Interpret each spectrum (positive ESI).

MsmsSpectrum(spectrum_id="S1", precursor_mz=301.1747, z="1+", mz_values=[301.175, 284.170, 283.165, 283.127, 282.123, 280.116, 264.113, 262.107, 254.129, 237.121, 236.118, 235.116, 234.112, 223.144, 218.109, 169.097, 159.113, 143.118, 132.081, 132.066, 131.058, 130.086, 126.091, 123.091, 122.088, 121.084, 120.081, 116.071, 114.066, 91.054, 86.097, 86.060, 84.081, 84.044, 72.081, 70.065], intensity_values=[100, 8, 36, 15, 96, 9, 53, 12, 11, 10, 65, 14, 32, 37, 9, 12, 10, 19, 9, 56, 9, 9, 8, 9, 8, 17, 29, 30, 15, 9, 28, 11, 30, 8, 13, 31], annotation=["C14H25N2O5+ (precursor)", "", "C14H23N2O4+ (loss of H2O)", "", "", "", "", "", "", "", "", "", "C13H16NO3+ (loss of CH9NO2)", "C12H19N2O2+ (loss of C2H6O3)", "", "C8H13N2O2+ (loss of C6H12O3)", "C7H15N2O2+ (loss of C7H10O3)", "C7H15N2O+ (loss of C7H10O4)", "C9H10N+ (loss of C5H15NO5)", "C5H10NO3+ (loss of C9H15NO2)", "", "C6H12NO2+ (loss of C8H13NO3)", "C7H12NO+ (loss of C7H13NO4)", "C7H11N2+ (loss of C7H14O5)", "", "", "C8H10N+ (loss of C6H15NO5)", "C5H10NO2+ (loss of C9H15NO3)", "", "C7H7+", "C5H12N+", "C4H8NO+", "C5H10N+", "C4H6NO+", "C4H10N+", "C4H8N+"])
ID: Best ion formula, uncertain: C14H25N2O5+. Another ion of the same compound would help confirm this. (p = 0.56). Observed at 0.7 min.

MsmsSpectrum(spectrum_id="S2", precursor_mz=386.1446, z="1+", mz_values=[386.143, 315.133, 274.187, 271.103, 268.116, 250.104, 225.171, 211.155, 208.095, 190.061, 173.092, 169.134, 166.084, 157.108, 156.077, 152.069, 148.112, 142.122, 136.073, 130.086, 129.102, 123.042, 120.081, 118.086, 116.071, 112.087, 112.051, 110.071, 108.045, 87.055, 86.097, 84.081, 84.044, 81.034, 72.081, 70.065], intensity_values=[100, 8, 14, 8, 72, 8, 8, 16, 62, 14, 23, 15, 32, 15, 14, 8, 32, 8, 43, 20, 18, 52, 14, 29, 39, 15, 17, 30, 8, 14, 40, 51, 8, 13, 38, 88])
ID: Low-mass fragments fit 148.112 C10H14N+, 120.081 C8H10N+, 118.086 C5H12NO2+, 116.071 C5H10NO2+, 87.055 C3H7N2O+, 86.097 C5H12N+, 84.081 C5H10N+, 84.044 C4H6NO+, 72.081 C4H10N+, 70.065 C4H8N+. No confident formula. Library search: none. Observed at 0.9 min.

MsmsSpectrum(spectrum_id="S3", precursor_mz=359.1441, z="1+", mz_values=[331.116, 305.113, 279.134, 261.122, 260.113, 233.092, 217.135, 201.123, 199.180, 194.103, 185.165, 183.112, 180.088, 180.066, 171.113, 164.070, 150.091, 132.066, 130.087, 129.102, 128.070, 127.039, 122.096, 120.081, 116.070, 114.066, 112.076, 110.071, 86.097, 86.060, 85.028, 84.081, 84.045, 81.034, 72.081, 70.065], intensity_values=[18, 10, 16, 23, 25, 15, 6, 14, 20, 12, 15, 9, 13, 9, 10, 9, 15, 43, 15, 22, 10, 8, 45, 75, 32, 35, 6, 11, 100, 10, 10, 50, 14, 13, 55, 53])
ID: Mass differences fit 3 H2O to 305.113. Low-mass fragments fit 132.066 C5H10NO3+, 127.039 C6H7O3+, 122.096 C8H12N+, 120.081 C8H10N+, 116.070 C5H10NO2+, 86.097 C5H12N+, 86.060 C4H8NO+, 85.028 C4H5O2+, 84.081 C5H10N+, 84.045 C4H6NO+, 81.034 C5H5O+, 72.081 C4H10N+, 70.065 C4H8N+. Candidate ion formulas, none certain: C15H23N2O8+ 0.29. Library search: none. Observed at 0.9 min.

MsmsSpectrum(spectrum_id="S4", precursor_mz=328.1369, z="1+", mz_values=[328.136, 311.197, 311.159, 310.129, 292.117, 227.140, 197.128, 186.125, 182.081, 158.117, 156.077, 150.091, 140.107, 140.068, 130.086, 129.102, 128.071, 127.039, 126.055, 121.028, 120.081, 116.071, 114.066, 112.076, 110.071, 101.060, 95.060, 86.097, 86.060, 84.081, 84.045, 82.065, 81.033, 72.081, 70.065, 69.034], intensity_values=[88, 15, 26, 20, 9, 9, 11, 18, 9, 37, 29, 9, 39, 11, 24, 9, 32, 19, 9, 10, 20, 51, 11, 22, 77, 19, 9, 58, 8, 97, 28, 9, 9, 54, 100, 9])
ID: Low-mass fragments fit 126.055 C6H8NO2+, 120.081 C8H10N+, 116.071 C5H10NO2+, 95.060 C5H7N2+, 86.097 C5H12N+, 86.060 C4H8NO+, 84.081 C5H10N+, 84.045 C4H6NO+, 82.065 C5H8N+, 72.081 C4H10N+, 70.065 C4H8N+, 69.034 C4H5O+. Candidate ion formulas, none certain: C13H23NNaO7+ 0.33. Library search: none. Observed at 1.0 min.

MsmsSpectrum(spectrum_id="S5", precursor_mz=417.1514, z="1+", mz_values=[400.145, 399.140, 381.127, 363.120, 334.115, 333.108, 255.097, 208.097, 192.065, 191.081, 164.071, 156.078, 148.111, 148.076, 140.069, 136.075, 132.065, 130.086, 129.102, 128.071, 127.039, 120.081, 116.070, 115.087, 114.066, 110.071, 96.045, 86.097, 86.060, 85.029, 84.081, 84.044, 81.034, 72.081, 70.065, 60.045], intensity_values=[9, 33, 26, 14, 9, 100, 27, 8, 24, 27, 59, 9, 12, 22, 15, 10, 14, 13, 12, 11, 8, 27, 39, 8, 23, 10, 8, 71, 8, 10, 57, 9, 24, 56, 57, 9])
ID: Mass differences fit H2O to 399.140, 3 H2O to 363.120. Low-mass fragments fit 148.111 C10H14N+, 132.065 C5H10NO3+, 127.039 C6H7O3+, 120.081 C8H10N+, 116.070 C5H10NO2+, 115.087 C5H11N2O+, 86.097 C5H12N+, 86.060 C4H8NO+, 85.029 C4H5O2+, 84.081 C5H10N+, 84.044 C4H6NO+, 72.081 C4H10N+, 70.065 C4H8N+, 60.045 C2H6NO+. Candidate ion formulas, none certain: C17H25N2O10+ 0.45; C18H21N6O6+ 0.11. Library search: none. Observed at 1.2 min.

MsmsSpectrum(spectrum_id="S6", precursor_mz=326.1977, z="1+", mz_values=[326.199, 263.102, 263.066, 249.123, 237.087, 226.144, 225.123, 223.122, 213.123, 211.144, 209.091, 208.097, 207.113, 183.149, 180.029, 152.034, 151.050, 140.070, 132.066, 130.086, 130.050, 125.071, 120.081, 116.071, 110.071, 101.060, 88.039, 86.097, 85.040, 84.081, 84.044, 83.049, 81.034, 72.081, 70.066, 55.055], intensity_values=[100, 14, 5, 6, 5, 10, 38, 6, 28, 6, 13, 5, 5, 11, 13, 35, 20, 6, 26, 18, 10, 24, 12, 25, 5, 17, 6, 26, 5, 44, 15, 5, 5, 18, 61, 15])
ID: Low-mass fragments fit 132.066 C5H10NO3+, 130.050 C5H8NO3+, 120.081 C8H10N+, 116.071 C5H10NO2+, 88.039 C3H6NO2+, 86.097 C5H12N+, 85.040 C3H5N2O+, 84.081 C5H10N+, 84.044 C4H6NO+, 72.081 C4H10N+, 70.066 C4H8N+, 55.055 C4H7+. No confident formula. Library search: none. Observed at 1.3 min.

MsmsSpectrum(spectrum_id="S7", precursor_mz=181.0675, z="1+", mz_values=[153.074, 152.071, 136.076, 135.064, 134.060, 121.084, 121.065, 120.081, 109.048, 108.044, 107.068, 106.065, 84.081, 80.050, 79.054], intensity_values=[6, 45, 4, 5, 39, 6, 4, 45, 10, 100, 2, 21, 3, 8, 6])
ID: Best ion formula, uncertain: C9H10NO3+. What was isolated is the M+1 isotope of that ion. (p = 0.86). Observed at 1.4 min.

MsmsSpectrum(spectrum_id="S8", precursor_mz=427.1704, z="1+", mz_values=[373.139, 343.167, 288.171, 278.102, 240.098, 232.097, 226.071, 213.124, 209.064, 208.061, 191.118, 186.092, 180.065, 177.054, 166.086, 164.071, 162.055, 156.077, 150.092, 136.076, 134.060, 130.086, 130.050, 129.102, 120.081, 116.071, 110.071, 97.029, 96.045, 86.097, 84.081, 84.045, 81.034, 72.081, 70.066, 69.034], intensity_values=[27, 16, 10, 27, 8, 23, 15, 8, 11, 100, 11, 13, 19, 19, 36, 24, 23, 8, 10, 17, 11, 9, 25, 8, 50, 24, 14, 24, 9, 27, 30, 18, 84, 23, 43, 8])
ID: Mass differences fit 3 H2O to 373.139. Low-mass fragments fit 150.092 C9H12NO+, 136.076 C8H10NO+, 130.050 C5H8NO3+, 120.081 C8H10N+, 116.071 C5H10NO2+, 86.097 C5H12N+, 84.081 C5H10N+, 84.045 C4H6NO+, 72.081 C4H10N+, 70.066 C4H8N+, 69.034 C4H5O+. Candidate ion formulas, none certain: C19H27N2O9+ 0.17. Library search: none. Observed at 1.6 min.

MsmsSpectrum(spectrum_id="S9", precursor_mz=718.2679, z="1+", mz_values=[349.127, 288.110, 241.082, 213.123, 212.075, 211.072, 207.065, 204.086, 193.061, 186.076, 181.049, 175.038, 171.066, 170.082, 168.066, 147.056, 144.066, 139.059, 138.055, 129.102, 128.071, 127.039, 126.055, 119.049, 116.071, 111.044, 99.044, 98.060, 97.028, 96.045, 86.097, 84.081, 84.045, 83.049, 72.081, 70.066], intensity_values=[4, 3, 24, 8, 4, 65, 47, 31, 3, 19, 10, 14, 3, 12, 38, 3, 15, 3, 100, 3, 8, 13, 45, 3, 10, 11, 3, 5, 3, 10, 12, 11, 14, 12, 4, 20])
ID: Low-mass fragments fit 170.082 C8H12NO3+, 144.066 C6H10NO3+, 116.071 C5H10NO2+, 86.097 C5H12N+, 84.081 C5H10N+, 84.045 C4H6NO+, 70.066 C4H8N+. No confident formula. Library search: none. Observed at 1.9 min.

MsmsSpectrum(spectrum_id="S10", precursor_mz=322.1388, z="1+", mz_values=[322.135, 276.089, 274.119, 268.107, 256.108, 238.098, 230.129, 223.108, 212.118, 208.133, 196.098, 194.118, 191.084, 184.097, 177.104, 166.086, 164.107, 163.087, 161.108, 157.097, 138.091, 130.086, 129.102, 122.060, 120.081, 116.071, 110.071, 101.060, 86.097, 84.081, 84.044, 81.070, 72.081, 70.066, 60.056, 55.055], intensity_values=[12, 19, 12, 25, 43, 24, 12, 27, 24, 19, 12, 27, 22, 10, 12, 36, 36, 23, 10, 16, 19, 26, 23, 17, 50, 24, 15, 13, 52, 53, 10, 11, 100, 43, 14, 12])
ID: Mass differences fit 3 H2O to 268.107. Low-mass fragments fit 120.081 C8H10N+, 116.071 C5H10NO2+, 86.097 C5H12N+, 84.081 C5H10N+, 84.044 C4H6NO+, 81.070 C6H9+, 72.081 C4H10N+, 70.066 C4H8N+, 55.055 C4H7+. Candidate ion formulas, none certain: C15H20N3O5+ 0.40. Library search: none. Observed at 2.0 min.

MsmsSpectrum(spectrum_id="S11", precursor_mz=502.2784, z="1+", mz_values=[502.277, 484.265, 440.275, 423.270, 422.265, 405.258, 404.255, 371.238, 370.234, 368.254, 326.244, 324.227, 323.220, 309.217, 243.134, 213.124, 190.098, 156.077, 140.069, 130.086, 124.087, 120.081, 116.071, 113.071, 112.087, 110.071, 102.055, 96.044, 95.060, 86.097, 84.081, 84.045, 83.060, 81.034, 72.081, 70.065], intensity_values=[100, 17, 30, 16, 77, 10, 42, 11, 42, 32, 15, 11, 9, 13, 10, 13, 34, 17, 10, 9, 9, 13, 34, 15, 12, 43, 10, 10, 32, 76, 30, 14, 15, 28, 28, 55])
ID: Low-mass fragments fit 120.081 C8H10N+, 116.071 C5H10NO2+, 113.071 C5H9N2O+, 102.055 C4H8NO2+, 95.060 C5H7N2+, 86.097 C5H12N+, 84.081 C5H10N+, 84.045 C4H6NO+, 83.060 C4H7N2+, 72.081 C4H10N+, 70.065 C4H8N+. No confident formula. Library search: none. Observed at 2.1 min.

MsmsSpectrum(spectrum_id="S12", precursor_mz=311.1958, z="1+", mz_values=[311.196, 294.178, 293.186, 275.082, 267.113, 265.095, 249.102, 231.092, 212.148, 211.144, 197.128, 194.117, 156.077, 152.057, 130.050, 128.107, 127.039, 121.101, 120.081, 116.071, 114.066, 110.071, 107.085, 107.049, 101.060, 100.076, 97.076, 95.086, 86.097, 84.081, 83.049, 81.070, 72.081, 70.065, 69.070, 55.055], intensity_values=[100, 1, 2, 1, 1, 1, 2, 1, 2, 14, 2, 2, 1, 3, 1, 1, 1, 1, 2, 1, 2, 2, 1, 1, 2, 2, 4, 1, 5, 4, 1, 1, 2, 3, 1, 2], annotation=["C16H27N2O4+ (precursor)", "", "C16H25N2O3+ (loss of H2O)", "", "", "", "", "", "", "C11H19N2O2+ (loss of C5H8O2)", "C10H17N2O2+ (loss of C6H10O2)", "C11H16NO2+ (loss of C5H11NO2)", "", "", "C5H8NO3+ (loss of C11H19NO)", "C7H14NO+ (loss of C9H13NO3)", "C6H7O3+ (loss of C10H20N2O)", "", "C8H10N+ (loss of C8H17NO4)", "C5H10NO2+ (loss of C11H17NO2)", "", "", "C8H11+", "C7H7O+", "C5H9O2+", "C5H10NO+", "C5H9N2+", "C7H11+", "C5H12N+", "C5H10N+", "C5H7O+", "C6H9+", "C4H10N+", "C4H8N+", "C5H9+", "C4H7+"])
ID: Best ion formula, uncertain: C16H27N2O4+. The call may need more than this one scan. (p = 0.63). Observed at 2.3 min.

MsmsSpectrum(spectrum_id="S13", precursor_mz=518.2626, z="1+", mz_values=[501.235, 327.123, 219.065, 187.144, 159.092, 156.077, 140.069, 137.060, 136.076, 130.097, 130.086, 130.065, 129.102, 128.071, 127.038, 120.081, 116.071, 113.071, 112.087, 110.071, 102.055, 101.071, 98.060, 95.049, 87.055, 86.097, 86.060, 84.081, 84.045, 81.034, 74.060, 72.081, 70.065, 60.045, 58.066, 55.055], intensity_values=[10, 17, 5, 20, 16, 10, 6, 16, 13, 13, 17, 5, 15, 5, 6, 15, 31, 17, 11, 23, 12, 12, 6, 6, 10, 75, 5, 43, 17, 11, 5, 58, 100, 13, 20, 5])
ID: Mass differences fit NH3 to 501.235. Low-mass fragments fit 159.092 C10H11N2+, 130.097 C5H12N3O+, 130.065 C9H8N+, 120.081 C8H10N+, 116.071 C5H10NO2+, 113.071 C5H9N2O+, 102.055 C4H8NO2+, 101.071 C4H9N2O+, 87.055 C3H7N2O+, 86.097 C5H12N+, 84.081 C5H10N+, 84.045 C4H6NO+, 74.060 C3H8NO+, 72.081 C4H10N+, 70.065 C4H8N+, 60.045 C2H6NO+, 58.066 C3H8N+, 55.055 C4H7+. Candidate ion formulas, none certain: C30H36N3O5+ 0.10. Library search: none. Observed at 2.3 min.

MsmsSpectrum(spectrum_id="S14", precursor_mz=323.1607, z="1+", mz_values=[183.085, 182.081, 165.074, 164.071, 136.076, 124.076], intensity_values=[9, 81, 10, 100, 9, 25], annotation=["", "C9H12NO3+ (loss of C7H11NO2)", "", "C9H10NO2+ (loss of C7H13NO3)", "C8H10NO+ (loss of C8H13NO4)", "C7H10NO+ (loss of C9H13NO4)"])
ID: Best ion formula, uncertain: C16H23N2O5+. (p = 0.51). Observed at 2.3 min.

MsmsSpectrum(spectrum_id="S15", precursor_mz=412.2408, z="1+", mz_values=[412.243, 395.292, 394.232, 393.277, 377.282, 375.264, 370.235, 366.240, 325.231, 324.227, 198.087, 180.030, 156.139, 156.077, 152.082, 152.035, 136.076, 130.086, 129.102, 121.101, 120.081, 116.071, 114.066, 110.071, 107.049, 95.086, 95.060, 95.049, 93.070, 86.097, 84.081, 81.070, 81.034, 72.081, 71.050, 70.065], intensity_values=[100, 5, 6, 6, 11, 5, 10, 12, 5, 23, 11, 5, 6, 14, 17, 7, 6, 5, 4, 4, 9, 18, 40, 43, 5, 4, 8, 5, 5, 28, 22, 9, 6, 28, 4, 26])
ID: Mass differences fit H2O to 394.232. Low-mass fragments fit 156.139 C9H18NO+, 120.081 C8H10N+, 116.071 C5H10NO2+, 95.086 C7H11+, 95.060 C5H7N2+, 93.070 C7H9+, 86.097 C5H12N+, 84.081 C5H10N+, 81.070 C6H9+, 72.081 C4H10N+, 71.050 C4H7O+, 70.065 C4H8N+. No confident formula. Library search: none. Observed at 2.4 min.

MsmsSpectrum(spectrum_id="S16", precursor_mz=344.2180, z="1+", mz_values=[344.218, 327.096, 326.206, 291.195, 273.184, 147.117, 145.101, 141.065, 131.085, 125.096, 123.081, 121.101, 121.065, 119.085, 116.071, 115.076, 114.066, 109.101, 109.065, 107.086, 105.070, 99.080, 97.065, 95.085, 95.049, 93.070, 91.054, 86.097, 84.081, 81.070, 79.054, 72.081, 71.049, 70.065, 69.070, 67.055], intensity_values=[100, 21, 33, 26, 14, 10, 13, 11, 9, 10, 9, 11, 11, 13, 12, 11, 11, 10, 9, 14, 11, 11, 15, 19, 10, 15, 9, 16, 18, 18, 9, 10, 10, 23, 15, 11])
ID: Mass differences fit H2O to 326.206. Candidate ion formulas, none certain: C16H30N3O5+ 0.87. If right, neutral C16H29N3O5, [M+H]+. Under C16H30N3O5+: peaks explained: 326.206 C16H28N3O4+, 147.117 C11H15+, 145.101 C11H13+, 141.065 C6H9N2O2+, 131.085 C10H11+, 125.096 C8H13O+, 123.081 C8H11O+, 121.065 C8H9O+, 119.085 C9H11+, 116.071 C5H10NO2+, 115.076 C6H11O2+, 114.066 C4H8N3O+, 109.101 C8H13+, 109.065 C7H9O+, 107.086 C8H11+, 105.070 C8H9+, 99.080 C6H11O+, 97.065 C6H9O+, 95.085 C7H11+, 95.049 C6H7O+, 93.070 C7H9+, 91.054 C7H7+, 86.097 C5H12N+, 84.081 C5H10N+, 81.070 C6H9+, 79.054 C6H7+, 72.081 C4H10N+, 71.049 C4H7O+, 70.065 C4H8N+, 69.070 C5H9+, 67.055 C5H7+. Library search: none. Observed at 2.7 min.

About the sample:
Source: Mus musculus
Acquired on: Q Exactive
Preparation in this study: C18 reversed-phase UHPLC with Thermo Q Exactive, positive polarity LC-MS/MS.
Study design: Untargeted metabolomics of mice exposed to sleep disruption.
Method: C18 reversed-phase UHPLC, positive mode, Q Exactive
Treatment: sleep disruption (group not specified)
Strain: C57BL/6N
Title: ONR MouseStudy
Accession: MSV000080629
